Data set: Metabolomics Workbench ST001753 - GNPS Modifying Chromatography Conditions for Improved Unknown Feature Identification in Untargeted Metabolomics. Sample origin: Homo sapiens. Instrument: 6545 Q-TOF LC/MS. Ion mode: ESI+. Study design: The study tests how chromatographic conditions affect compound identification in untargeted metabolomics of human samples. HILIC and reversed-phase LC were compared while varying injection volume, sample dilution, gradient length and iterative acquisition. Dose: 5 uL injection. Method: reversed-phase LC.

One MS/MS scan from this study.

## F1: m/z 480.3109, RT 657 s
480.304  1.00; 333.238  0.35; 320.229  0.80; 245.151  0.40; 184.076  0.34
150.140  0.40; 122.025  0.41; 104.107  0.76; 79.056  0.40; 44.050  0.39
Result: Small ions: 104.107 C5H14NO+, 44.050 C2H6N+. Possible markers: 104.107 (choline).
